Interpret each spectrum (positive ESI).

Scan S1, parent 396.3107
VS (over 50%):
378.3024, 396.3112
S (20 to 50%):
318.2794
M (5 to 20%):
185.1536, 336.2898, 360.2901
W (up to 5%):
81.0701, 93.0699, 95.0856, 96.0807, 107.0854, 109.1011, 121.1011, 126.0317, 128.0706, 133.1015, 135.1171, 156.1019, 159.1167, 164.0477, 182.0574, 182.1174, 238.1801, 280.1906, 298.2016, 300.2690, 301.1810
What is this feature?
The ion is C23H42NO4+. Retention time: 585 s.

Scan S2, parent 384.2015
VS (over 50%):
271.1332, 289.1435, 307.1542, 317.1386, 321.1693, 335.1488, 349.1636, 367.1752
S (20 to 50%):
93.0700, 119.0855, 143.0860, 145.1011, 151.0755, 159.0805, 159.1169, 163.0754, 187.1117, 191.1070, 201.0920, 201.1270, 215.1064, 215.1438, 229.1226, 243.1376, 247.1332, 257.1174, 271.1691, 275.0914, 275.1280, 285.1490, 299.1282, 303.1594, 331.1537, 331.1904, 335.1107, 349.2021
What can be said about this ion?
Ion C19H30NO7+, likely [M+NH4]+ of C19H26O7; structure open. Retention time: 425 s.
Annotated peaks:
  m/z 93.0700 C7H9+
  m/z 119.0855 C9H11+
  m/z 143.0860 C11H11+
  m/z 145.1011 C11H13+
  m/z 151.0755 C9H11O2+
  m/z 159.0805 C11H11O+
  m/z 159.1169 C12H15+
  m/z 163.0754 C10H11O2+
  m/z 187.1117 C13H15O+
  m/z 191.1070 C12H15O2+
  m/z 201.1270 C14H17O+
  m/z 215.1438 C15H19O+
  m/z 243.1376 C16H19O2+
  m/z 247.1332 C15H19O3+
  m/z 257.1174 C16H17O3+
  m/z 271.1332 C17H19O3+
  m/z 271.1691 C18H23O2+
  m/z 275.1280 C16H19O4+
  m/z 285.1490 C18H21O3+
  m/z 289.1435 C17H21O4+
  m/z 299.1282 C18H19O4+
  m/z 303.1594 C18H23O4+
  m/z 307.1542 C17H23O5+
  m/z 317.1386 C18H21O5+
  m/z 321.1693 C18H25O5+
  m/z 331.1537 C19H23O5+
  m/z 335.1488 C18H23O6+
  m/z 367.1752 C19H27O7+

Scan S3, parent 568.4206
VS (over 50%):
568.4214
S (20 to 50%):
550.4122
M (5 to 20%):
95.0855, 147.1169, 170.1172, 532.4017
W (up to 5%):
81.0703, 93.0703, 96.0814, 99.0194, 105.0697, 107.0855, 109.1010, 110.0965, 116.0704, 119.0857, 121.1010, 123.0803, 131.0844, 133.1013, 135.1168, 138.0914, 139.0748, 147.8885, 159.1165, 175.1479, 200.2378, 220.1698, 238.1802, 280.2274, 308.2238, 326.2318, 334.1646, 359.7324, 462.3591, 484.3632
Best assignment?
The ion is C32H58NO7+. Retention time: 553 s.
Annotated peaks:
  m/z 81.0703 C6H9+
  m/z 93.0703 C7H9+
  m/z 95.0855 C7H11+
  m/z 96.0814 C6H10N+
  m/z 105.0697 C8H9+
  m/z 107.0855 C8H11+
  m/z 109.1010 C8H13+
  m/z 110.0965 C7H12N+
  m/z 116.0704 C5H10NO2+
  m/z 119.0857 C9H11+
  m/z 121.1010 C9H13+
  m/z 123.0803 C8H11O+
  m/z 133.1013 C10H13+
  m/z 135.1168 C10H15+
  m/z 138.0914 C8H12NO+
  m/z 139.0748 C8H11O2+
  m/z 147.1169 C11H15+
  m/z 159.1165 C12H15+
  m/z 170.1172 C9H16NO2+
  m/z 175.1479 C13H19+
  m/z 200.2378 C13H30N+
  m/z 220.1698 C14H22NO+
  m/z 238.1802 C14H24NO2+
  m/z 280.2274 C17H30NO2+
  m/z 326.2318 C18H32NO4+
  m/z 462.3591 C28H48NO4+
  m/z 484.3632 C27H50NO6+
  m/z 568.4214 precursor

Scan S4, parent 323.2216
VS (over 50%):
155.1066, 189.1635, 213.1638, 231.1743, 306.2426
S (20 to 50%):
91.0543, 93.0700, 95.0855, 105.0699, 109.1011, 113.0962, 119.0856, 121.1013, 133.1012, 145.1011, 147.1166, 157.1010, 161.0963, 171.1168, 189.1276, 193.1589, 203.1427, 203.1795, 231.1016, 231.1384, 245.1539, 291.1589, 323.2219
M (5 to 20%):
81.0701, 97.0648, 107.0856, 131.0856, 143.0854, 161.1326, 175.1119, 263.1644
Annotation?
Ion formula probably C19H31O4+. Retention time: 566 s.
Annotated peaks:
  m/z 81.0701 C6H9+
  m/z 91.0543 C7H7+
  m/z 93.0700 C7H9+
  m/z 95.0855 C7H11+
  m/z 97.0648 C6H9O+
  m/z 105.0699 C8H9+
  m/z 107.0856 C8H11+
  m/z 109.1011 C8H13+
  m/z 113.0962 C7H13O+
  m/z 119.0856 C9H11+
  m/z 121.1013 C9H13+
  m/z 131.0856 C10H11+
  m/z 133.1012 C10H13+
  m/z 143.0854 C11H11+
  m/z 145.1011 C11H13+
  m/z 147.1166 C11H15+
  m/z 155.1066 C9H15O2+
  m/z 157.1010 C12H13+
  m/z 161.0963 C11H13O+
  m/z 161.1326 C12H17+
  m/z 171.1168 C13H15+
  m/z 175.1119 C12H15O+
  m/z 189.1276 C13H17O+
  m/z 189.1635 C14H21+
  m/z 193.1589 C13H21O+
  m/z 203.1427 C14H19O+
  m/z 203.1795 C15H23+
  m/z 213.1638 C16H21+
  m/z 231.1743 C16H23O+
  m/z 245.1539 C16H21O2+
  m/z 263.1644 C16H23O3+
  m/z 323.2219 precursor
Structure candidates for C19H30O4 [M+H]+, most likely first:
  CC12CCC(O)CC1=CC(O)C1C2CCC2(C)C(O)C(O)CC12 (0.18)
  not listed (0.82)

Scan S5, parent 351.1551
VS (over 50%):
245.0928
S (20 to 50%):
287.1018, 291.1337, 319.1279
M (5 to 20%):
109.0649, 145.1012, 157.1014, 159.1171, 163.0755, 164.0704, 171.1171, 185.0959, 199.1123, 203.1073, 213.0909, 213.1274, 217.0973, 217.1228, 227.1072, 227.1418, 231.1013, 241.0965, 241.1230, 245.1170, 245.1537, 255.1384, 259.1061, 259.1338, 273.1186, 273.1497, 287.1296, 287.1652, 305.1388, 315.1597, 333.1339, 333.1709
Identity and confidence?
Mass differences fit CH4O to 319.1279, C2H4O2 to 291.1337. Small ions: 171.1171 C13H15+, 159.1171 C12H15+, 157.1014 C12H13+, 145.1012 C11H13+, 109.0649 C7H9O+. Formula: undetermined. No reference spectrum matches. Retention time: 369 s.

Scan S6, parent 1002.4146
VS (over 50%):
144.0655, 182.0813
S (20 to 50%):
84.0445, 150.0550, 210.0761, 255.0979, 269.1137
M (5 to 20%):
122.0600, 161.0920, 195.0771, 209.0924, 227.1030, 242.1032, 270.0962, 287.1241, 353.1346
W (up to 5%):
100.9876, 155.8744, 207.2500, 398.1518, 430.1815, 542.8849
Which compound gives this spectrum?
Small ions: 161.0920 C6H13N2O3+, 144.0655 C6H10NO3+, 122.0600 C7H8NO+, 84.0445 C4H6NO+. Formula: undetermined. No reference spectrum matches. Retention time: 313 s.

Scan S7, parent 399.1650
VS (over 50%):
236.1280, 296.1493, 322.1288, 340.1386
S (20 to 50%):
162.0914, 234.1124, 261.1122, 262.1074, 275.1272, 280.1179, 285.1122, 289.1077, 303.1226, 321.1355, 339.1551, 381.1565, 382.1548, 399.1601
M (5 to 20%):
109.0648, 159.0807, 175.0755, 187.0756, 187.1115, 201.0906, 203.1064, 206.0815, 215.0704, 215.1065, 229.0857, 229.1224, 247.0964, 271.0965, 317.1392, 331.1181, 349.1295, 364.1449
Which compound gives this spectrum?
Ion formula probably C19H27O9+. This ion alone may not settle the call. Retention time: 314 s.

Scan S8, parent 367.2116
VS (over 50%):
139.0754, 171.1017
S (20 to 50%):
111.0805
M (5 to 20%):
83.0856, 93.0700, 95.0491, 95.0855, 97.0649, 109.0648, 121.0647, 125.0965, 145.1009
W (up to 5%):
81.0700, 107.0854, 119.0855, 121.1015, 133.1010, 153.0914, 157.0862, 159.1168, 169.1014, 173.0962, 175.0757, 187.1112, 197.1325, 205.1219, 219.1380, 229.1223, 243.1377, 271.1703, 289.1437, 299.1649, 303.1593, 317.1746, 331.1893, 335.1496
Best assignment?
Ion C20H31O6+, likely [M+H]+ of C20H30O6; structure open. Retention time: 522 s.
Annotated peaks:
  m/z 81.0700 C6H9+
  m/z 83.0856 C6H11+
  m/z 93.0700 C7H9+
  m/z 95.0491 C6H7O+
  m/z 95.0855 C7H11+
  m/z 97.0649 C6H9O+
  m/z 109.0648 C7H9O+
  m/z 111.0805 C7H11O+
  m/z 121.0647 C8H9O+
  m/z 125.0965 C8H13O+
  m/z 139.0754 C8H11O2+
  m/z 145.1009 C11H13+
  m/z 171.1017 C9H15O3+

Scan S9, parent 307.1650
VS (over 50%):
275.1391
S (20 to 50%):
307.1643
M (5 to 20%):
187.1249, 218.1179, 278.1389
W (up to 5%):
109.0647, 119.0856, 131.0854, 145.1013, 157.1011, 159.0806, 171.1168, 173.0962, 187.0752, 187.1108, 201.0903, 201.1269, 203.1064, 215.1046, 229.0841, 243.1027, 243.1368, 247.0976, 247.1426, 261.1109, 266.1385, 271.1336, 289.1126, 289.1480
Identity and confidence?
The ion is C16H23N2O4+. A better scan would help confirm this. Retention time: 292 s.
Annotated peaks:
  m/z 218.1179 C13H16NO2+
  m/z 275.1391 C15H19N2O3+
  m/z 278.1389 C15H20NO4+
  m/z 307.1643 precursor

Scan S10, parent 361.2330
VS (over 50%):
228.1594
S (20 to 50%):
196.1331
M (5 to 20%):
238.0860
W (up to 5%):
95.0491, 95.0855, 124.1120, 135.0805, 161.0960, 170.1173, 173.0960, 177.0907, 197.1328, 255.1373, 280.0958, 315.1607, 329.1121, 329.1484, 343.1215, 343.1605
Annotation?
Tentative formulas, best first: C17H33N2O6+ (68% of fragment height). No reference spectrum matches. Retention time: 302 s.

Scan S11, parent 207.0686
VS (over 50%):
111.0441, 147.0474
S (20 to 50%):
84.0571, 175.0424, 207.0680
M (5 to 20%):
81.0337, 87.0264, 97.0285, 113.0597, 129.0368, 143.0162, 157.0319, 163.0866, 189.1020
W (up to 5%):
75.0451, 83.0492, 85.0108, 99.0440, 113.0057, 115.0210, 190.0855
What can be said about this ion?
Ion C8H15O4S+, likely [M+H]+ of C8H14O4S; structure open. Retention time: 148 s.
Annotated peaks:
  m/z 81.0337 C5H5O+
  m/z 83.0492 C5H7O+
  m/z 85.0108 C4H5S+
  m/z 87.0264 C4H7S+
  m/z 97.0285 C5H5O2+
  m/z 111.0441 C6H7O2+
  m/z 113.0597 C6H9O2+
  m/z 129.0368 C6H9OS+
  m/z 143.0162 C6H7O2S+
  m/z 147.0474 C6H11O2S+
  m/z 157.0319 C7H9O2S+
  m/z 175.0424 C7H11O3S+
  m/z 207.0680 precursor

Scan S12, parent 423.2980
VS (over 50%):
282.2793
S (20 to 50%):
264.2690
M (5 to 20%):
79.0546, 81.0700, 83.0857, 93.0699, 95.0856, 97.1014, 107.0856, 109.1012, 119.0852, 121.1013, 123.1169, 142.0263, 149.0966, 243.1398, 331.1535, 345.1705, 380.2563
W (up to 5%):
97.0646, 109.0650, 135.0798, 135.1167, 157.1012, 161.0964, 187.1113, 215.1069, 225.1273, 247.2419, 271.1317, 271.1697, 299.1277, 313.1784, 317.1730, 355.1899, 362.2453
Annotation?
Ion C20H44N2O5P+, likely [M+H]+ of C20H43N2O5P; structure open. Retention time: 539 s.
Annotated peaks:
  m/z 79.0546 C6H7+
  m/z 81.0700 C6H9+
  m/z 83.0857 C6H11+
  m/z 93.0699 C7H9+
  m/z 95.0856 C7H11+
  m/z 97.0646 C6H9O+
  m/z 97.1014 C7H13+
  m/z 107.0856 C8H11+
  m/z 109.0650 C7H9O+
  m/z 109.1012 C8H13+
  m/z 119.0852 C9H11+
  m/z 121.1013 C9H13+
  m/z 123.1169 C9H15+
  m/z 135.0798 C9H11O+
  m/z 135.1167 C10H15+
  m/z 142.0263 C2H9NO4P+
  m/z 149.0966 C10H13O+
  m/z 157.1012 C12H13+
  m/z 161.0964 C11H13O+
  m/z 187.1113 C13H15O+
  m/z 215.1069 C14H15O2+
  m/z 225.1273 C16H17O+
  m/z 247.2419 C18H31+
  m/z 264.2690 C18H34N+
  m/z 282.2793 C18H36NO+
  m/z 362.2453 C18H37NO4P+
  m/z 380.2563 C18H39NO5P+
Structure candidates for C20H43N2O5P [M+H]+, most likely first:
  Sphingosyl PE (d18:1), CCCCCCCCCCCCCC=CC(O)C(N)COP(=O)(O)OCCN (0.30)
  not listed (0.70)

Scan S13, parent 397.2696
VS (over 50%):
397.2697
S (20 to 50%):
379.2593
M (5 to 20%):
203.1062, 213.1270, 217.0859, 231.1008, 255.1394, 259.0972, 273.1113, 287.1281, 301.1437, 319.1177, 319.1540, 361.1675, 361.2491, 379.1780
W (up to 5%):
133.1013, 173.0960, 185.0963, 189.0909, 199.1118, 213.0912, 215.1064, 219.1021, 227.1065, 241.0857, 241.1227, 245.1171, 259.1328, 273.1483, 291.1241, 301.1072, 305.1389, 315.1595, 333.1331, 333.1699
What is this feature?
Ion formula probably C21H37N2O5+. This ion alone may not settle the call. Retention time: 355 s.

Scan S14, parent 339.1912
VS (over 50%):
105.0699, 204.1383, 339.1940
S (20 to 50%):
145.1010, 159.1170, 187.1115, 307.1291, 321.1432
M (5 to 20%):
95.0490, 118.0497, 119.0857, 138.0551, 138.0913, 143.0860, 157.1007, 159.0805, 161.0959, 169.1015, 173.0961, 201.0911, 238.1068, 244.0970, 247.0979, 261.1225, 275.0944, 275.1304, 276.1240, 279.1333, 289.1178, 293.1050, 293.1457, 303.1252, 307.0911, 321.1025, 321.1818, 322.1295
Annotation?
Mass differences fit H2O to 321.1818. Tentative formulas, best first: C17H27N2O5+ (52% of fragment height). If right, neutral C17H26N2O5, [M+H]+. If C17H27N2O5+: fragments: 321.1818 C17H25N2O4+, 279.1333 C14H19N2O4+, 276.1240 C15H18NO4+, 261.1225 C14H17N2O3+, 244.0970 C14H14NO3+, 238.1068 C12H16NO4+, 204.1383 C13H18NO+, 187.1115 C13H15O+, 173.0961 C12H13O+, 169.1015 C13H13+, 161.0959 C11H13O+, 159.1170 C12H15+, 159.0805 C11H11O+, 157.1007 C12H13+, 145.1010 C11H13+, 143.0860 C11H11+, 138.0913 C8H12NO+, 138.0551 C7H8NO2+, 119.0857 C9H11+, 118.0497 C4H8NO3+, 105.0699 C8H9+, 95.0490 C6H7O+. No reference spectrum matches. Retention time: 221 s.

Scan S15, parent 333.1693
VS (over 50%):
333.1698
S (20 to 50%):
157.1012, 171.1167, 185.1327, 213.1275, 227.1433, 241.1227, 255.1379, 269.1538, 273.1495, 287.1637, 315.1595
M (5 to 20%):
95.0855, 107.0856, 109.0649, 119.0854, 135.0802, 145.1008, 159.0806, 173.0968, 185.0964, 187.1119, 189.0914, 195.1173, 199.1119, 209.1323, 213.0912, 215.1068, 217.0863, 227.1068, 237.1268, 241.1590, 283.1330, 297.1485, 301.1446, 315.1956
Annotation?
Ion C19H25O5+, likely [M+H]+ of C19H24O5; structure open. Retention time: 446 s.
Annotated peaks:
  m/z 95.0855 C7H11+
  m/z 107.0856 C8H11+
  m/z 109.0649 C7H9O+
  m/z 119.0854 C9H11+
  m/z 135.0802 C9H11O+
  m/z 145.1008 C11H13+
  m/z 157.1012 C12H13+
  m/z 159.0806 C11H11O+
  m/z 171.1167 C13H15+
  m/z 173.0968 C12H13O+
  m/z 185.0964 C13H13O+
  m/z 185.1327 C14H17+
  m/z 187.1119 C13H15O+
  m/z 189.0914 C12H13O2+
  m/z 195.1173 C15H15+
  m/z 199.1119 C14H15O+
  m/z 209.1323 C16H17+
  m/z 213.0912 C14H13O2+
  m/z 213.1275 C15H17O+
  m/z 215.1068 C14H15O2+
  m/z 217.0863 C13H13O3+
  m/z 227.1068 C15H15O2+
  m/z 227.1433 C16H19O+
  m/z 237.1268 C17H17O+
  m/z 241.1227 C16H17O2+
  m/z 241.1590 C17H21O+
  m/z 255.1379 C17H19O2+
  m/z 269.1538 C18H21O2+
  m/z 273.1495 C17H21O3+
  m/z 283.1330 C18H19O3+
  m/z 287.1637 C18H23O3+
  m/z 297.1485 C19H21O3+
  m/z 315.1595 C19H23O4+
  m/z 333.1698 precursor

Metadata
Source given for the study: environmental samples
MS platform: Q Exactive
Method: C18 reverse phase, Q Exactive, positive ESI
Extract: solid phase extraction (PPL), methanol
Material: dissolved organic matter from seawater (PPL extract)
Dataset: Lab ETNP 2017 and 2018
